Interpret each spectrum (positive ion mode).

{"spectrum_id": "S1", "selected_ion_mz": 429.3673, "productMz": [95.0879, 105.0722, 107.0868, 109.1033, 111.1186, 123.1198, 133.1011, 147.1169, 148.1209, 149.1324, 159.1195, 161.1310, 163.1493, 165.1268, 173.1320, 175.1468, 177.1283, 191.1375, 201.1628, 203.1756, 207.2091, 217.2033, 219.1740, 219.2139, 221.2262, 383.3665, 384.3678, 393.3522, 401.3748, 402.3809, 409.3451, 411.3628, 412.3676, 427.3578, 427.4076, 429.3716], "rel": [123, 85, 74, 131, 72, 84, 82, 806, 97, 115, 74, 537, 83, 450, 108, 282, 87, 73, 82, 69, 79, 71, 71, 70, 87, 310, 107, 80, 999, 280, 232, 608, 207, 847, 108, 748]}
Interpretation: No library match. No confident formula. Losses from the precursor: CO to 401.3748. By mass alone: 107.0868 C8H11+. RT 528 s.

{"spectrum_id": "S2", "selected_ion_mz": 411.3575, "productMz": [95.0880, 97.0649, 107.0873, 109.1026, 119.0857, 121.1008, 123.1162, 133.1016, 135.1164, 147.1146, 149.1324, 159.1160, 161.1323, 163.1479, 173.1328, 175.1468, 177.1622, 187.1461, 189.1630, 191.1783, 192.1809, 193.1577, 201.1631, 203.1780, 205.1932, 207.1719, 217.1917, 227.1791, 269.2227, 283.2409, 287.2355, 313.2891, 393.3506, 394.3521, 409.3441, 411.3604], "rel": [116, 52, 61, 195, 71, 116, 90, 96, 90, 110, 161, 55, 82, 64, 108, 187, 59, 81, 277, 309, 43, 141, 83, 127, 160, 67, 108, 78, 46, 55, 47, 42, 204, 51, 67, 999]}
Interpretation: Ion C29H47O+, likely [M+H]+ of C29H46O; structure open. A better scan would help confirm this. RT 585 s.
Chance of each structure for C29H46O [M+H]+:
CC1(C)CCC2CCC3(C)C(=CCC4C5(C)CCC(=O)C(C)(C)C5CCC43C)C2C1 (24%)
something else (76%)
Annotated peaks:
411.3604 C29H47O+ precursor
393.3506 C29H45+ (H2O lost)
313.2891 C23H37+ (C6H10O lost)
287.2355 C20H31O+
283.2409 C21H31+
269.2227 C20H29+
227.1791 C17H23+
207.1719 C14H23O+
205.1932 C15H25+
203.1780 C15H23+
201.1631 C15H21+
193.1577 C13H21O+
189.1630 C14H21+
187.1461 C14H19+
177.1622 C13H21+
173.1328 C13H17+
159.1160 C12H15+
147.1146 C11H15+
133.1016 C10H13+
119.0857 C9H11+
109.1026 C8H13+
97.0649 C6H9O+

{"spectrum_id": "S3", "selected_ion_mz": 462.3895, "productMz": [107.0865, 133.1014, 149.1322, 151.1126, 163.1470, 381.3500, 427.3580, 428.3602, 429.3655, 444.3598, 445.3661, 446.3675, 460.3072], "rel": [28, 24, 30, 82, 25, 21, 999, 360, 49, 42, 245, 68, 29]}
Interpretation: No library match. Formula candidates: C29H52NO3+ (81% of fragment height). Losses from the precursor: NH3 to 445.3661. RT 471 s.

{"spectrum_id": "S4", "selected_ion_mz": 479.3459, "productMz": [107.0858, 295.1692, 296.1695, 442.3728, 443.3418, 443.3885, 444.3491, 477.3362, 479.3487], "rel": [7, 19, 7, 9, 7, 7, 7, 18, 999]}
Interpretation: Best ion formula, uncertain: C30H48NaO3+. This ion alone may not settle the call. RT 484 s.

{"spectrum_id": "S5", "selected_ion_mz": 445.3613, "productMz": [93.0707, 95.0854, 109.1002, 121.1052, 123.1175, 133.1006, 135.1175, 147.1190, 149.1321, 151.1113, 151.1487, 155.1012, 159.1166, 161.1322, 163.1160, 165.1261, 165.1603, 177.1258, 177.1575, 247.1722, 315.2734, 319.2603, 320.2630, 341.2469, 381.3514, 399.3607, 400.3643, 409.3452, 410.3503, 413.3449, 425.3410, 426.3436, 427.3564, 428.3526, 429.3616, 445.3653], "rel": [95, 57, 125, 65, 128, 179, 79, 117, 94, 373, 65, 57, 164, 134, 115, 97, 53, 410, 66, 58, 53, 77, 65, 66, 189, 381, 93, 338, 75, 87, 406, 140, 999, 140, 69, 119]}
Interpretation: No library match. Formula candidates: C24H49N2O5+ (84% of fragment height). By mass alone: 151.1487 C11H19+, 93.0707 C7H9+. RT 416 s.

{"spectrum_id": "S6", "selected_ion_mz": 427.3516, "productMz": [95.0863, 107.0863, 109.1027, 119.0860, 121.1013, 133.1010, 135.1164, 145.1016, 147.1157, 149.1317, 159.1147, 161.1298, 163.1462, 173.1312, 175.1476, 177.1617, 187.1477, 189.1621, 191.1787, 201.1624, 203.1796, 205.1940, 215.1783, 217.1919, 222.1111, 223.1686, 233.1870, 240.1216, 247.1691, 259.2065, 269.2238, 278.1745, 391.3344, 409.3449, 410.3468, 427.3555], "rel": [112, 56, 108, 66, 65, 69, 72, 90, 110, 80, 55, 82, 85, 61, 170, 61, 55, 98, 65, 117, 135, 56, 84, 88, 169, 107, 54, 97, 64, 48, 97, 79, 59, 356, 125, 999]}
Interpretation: Best ion formula, uncertain: C29H47O2+. A better scan would help confirm this. RT 572 s.
Annotated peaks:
427.3555 C29H47O2+ precursor
409.3449 C29H45O+ (H2O lost)
391.3344 C29H43+ (2 H2O lost)
269.2238 C20H29+
259.2065 C18H27O+
247.1691 C16H23O2+
233.1870 C16H25O+
223.1686 C14H23O2+
215.1783 C16H23+
205.1940 C15H25+
203.1796 C15H23+
201.1624 C15H21+
189.1621 C14H21+
187.1477 C14H19+
177.1617 C13H21+
173.1312 C13H17+
159.1147 C12H15+
147.1157 C11H15+
145.1016 C11H13+
133.1010 C10H13+
119.0860 C9H11+
109.1027 C8H13+
107.0863 C8H11+
95.0863 C7H11+

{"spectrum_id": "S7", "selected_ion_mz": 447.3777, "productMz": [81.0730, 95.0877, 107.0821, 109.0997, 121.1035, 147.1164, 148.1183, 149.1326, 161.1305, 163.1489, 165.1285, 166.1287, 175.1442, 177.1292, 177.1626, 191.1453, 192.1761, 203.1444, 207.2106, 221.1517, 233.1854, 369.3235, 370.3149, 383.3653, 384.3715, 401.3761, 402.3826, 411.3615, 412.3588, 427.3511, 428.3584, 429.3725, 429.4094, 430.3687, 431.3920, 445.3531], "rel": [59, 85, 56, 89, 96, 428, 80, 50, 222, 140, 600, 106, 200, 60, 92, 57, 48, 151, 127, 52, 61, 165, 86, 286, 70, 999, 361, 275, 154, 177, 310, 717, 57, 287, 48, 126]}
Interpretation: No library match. Formula candidates: C29H51O3+ (68% of fragment height); C24H51N2O5+ (81% of fragment height). RT 534 s.

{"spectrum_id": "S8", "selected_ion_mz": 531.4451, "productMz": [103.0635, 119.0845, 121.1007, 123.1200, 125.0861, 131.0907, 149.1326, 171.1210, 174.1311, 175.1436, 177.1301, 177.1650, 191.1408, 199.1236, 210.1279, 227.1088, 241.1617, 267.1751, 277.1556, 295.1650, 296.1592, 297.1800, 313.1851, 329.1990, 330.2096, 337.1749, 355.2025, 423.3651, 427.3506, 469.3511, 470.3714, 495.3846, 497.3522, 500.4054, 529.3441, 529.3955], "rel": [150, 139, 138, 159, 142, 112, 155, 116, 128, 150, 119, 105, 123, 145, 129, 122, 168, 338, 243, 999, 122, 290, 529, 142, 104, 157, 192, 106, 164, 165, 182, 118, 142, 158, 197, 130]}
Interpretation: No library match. No confident formula. Losses from the precursor: CH5N to 500.4054. RT 575 s.

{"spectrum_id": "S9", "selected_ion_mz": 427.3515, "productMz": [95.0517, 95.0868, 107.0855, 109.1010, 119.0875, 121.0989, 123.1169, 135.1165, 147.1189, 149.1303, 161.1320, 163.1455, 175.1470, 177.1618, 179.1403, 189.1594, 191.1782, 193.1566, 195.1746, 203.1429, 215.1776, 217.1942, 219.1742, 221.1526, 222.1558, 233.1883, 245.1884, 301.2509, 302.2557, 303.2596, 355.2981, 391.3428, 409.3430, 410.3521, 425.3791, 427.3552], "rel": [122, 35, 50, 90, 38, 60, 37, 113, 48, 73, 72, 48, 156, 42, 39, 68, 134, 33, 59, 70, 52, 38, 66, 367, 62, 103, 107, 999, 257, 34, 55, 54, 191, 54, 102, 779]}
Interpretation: Best ion formula, uncertain: C29H47O2+. A better scan would help confirm this. RT 517 s.
Chance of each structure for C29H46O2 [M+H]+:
CC(C)=CCCC(C)C1CCC2C3CC=C4C(C)(C)C(O)CCC4(C)C3CC(=O)C12C (9%)
CC(C)=CCCC(C)C1CCC2C3=C(CCC21C)C1(C)CCC(O)C(C)(C=O)C1CC3 (6%)
CC(C)=CCCC(C)C1CCC2C3CC=C4C(C)(C)C(=O)C(O)CC4(C)C3CCC12C (4%)
something else (81%)
Annotated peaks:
427.3552 C29H47O2+ precursor
409.3430 C29H45O+ (H2O lost)
355.2981 C25H39O+ (C4H8O lost)
301.2509 C21H33O+
245.1884 C17H25O+
233.1883 C16H25O+
221.1526 C14H21O2+
219.1742 C15H23O+
215.1776 C16H23+
203.1429 C14H19O+
195.1746 C13H23O+
177.1618 C13H21+
109.1010 C8H13+
107.0855 C8H11+

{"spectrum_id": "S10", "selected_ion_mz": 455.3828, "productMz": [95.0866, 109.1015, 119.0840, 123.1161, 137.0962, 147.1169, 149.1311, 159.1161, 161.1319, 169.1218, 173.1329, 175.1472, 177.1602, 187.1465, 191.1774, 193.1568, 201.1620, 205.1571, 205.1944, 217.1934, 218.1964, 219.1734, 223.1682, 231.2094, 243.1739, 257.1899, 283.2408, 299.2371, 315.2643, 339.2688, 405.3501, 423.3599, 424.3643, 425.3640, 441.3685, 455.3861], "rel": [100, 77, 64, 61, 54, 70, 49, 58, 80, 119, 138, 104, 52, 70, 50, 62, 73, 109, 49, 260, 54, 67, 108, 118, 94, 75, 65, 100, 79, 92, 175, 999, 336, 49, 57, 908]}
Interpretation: Best ion formula, uncertain: C26H51N2O4+. This ion alone may not settle the call. RT 573 s.
Annotated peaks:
455.3861 C26H51N2O4+ precursor
441.3685 C25H49N2O4+ (CH2 lost)
423.3599 C25H47N2O3+ (CH4O lost)
405.3501 C25H45N2O2+ (CH6O2 lost)
315.2643 C17H35N2O3+
283.2408 C16H31N2O2+
243.1739 C17H23O+
231.2094 C17H27+
223.1682 C14H23O2+
219.1734 C15H23O+
217.1934 C16H25+
205.1944 C15H25+
205.1571 C14H21O+
201.1620 C15H21+
193.1568 C13H21O+
187.1465 C14H19+
177.1602 C8H21N2O2+
173.1329 C13H17+
169.1218 C10H17O2+
159.1161 C12H15+
147.1169 C11H15+
137.0962 C9H13O+
119.0840 C9H11+
109.1015 C8H13+
95.0866 C7H11+

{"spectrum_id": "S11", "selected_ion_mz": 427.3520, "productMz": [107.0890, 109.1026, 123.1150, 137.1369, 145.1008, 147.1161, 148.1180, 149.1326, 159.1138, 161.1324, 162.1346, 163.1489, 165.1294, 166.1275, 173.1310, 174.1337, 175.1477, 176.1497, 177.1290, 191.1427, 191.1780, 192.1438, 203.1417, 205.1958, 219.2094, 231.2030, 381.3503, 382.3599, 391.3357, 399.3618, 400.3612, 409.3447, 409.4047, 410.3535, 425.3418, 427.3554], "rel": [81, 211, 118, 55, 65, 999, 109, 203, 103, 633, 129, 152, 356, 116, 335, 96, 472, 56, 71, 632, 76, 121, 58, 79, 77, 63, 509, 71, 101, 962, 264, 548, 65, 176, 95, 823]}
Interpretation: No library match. Formula candidates: C24H47N2O4+ (81% of fragment height); C29H47O2+ (75% of fragment height). The first would be C24H46N2O4 as [M+H]+. Under C24H47N2O4+: assigned ions: 409.3447 C24H45N2O3+, 399.3618 C23H47N2O3+, 391.3357 C24H43N2O2+, 381.3503 C23H45N2O2+, 219.2094 C16H27+, 205.1958 C15H25+, 203.1417 C14H19O+, 191.1427 C13H19O+, 177.1290 C12H17O+, 173.1310 C13H17+, 159.1138 C7H15N2O2+, 147.1161 C11H15+, 145.1008 C11H13+, 109.1026 C8H13+. RT 426 s.

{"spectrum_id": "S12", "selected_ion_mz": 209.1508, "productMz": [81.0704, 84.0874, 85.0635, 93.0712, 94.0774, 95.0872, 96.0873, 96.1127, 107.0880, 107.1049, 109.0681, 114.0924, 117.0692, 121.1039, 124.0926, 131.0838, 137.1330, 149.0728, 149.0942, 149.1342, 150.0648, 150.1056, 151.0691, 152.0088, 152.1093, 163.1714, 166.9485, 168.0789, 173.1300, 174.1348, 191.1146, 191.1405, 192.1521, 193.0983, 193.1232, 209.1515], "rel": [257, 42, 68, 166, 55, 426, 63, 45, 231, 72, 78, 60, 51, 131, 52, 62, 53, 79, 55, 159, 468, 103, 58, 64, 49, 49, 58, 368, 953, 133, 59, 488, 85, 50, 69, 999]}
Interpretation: Best ion formula, uncertain: C11H22NaO2+. RT 542 s.
Chance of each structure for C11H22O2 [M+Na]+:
Methyl decanoate, CCCCCCCCCC(=O)OC (30%)
something else (70%)
Annotated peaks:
209.1515 C11H22NaO2+ precursor
191.1405 C11H20NaO+ (H2O lost)
149.0942 C8H14NaO+ (C3H8O lost)
137.1330 C10H17+ (CH5NaO2 lost)
95.0872 C7H11+
93.0712 C7H9+
85.0635 C5H9O+
81.0704 C6H9+

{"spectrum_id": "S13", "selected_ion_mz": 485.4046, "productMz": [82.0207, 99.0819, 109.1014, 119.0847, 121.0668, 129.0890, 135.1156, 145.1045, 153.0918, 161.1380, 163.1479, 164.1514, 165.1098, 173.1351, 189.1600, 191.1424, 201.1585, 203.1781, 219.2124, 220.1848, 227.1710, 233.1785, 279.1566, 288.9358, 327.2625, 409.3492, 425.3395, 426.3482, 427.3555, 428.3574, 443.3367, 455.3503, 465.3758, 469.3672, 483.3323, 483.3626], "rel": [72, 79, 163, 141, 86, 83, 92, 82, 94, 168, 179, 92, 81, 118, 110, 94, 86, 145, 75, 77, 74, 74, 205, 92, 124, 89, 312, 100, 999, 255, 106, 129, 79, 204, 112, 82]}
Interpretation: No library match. No confident formula. By mass alone: 109.1014 C8H13+, 99.0819 C6H11O+. RT 580 s.

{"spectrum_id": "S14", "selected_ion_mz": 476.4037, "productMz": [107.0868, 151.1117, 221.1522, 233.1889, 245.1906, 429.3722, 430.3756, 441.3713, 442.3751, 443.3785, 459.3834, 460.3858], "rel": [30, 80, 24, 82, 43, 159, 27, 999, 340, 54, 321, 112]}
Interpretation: Ion C30H54NO3+, likely [M+NH4]+ of C30H50O3; structure open. A better scan would help confirm this. RT 525 s.
Annotated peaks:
459.3834 C30H51O3+ (NH3 lost)
441.3713 C30H49O2+ (H2O + NH3 lost)
429.3722 C29H49O2+ (CH5NO lost)
245.1906 C17H25O+
233.1889 C16H25O+
151.1117 C10H15O+

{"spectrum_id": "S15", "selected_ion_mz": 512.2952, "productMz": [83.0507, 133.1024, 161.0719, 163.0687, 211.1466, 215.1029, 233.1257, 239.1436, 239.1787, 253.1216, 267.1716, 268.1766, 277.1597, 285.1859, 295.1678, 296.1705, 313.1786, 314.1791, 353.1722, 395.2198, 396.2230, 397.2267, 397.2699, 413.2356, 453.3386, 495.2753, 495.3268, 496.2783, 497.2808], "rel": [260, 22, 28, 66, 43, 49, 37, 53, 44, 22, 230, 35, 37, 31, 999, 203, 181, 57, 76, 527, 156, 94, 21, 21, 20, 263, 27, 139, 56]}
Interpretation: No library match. Formula candidates: C23H47NO9P+ (97% of fragment height). By mass alone: 83.0507 C5H7O+. RT 435 s.

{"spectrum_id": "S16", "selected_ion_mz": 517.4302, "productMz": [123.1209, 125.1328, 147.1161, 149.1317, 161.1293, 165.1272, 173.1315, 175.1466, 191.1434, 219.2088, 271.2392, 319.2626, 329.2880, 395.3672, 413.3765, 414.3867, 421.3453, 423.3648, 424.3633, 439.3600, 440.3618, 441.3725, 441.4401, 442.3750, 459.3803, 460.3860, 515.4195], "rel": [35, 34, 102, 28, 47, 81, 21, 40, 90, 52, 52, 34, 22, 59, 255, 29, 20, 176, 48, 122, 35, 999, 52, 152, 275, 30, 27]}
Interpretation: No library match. Formula candidates: C33H57O4+ (90% of fragment height). RT 485 s.

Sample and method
Source given for the study: eudicotyledons
Instrument: Maxis II q-TOF
Preparation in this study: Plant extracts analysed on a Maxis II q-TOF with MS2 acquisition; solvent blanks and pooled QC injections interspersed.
Data set: Various plant parts
MassIVE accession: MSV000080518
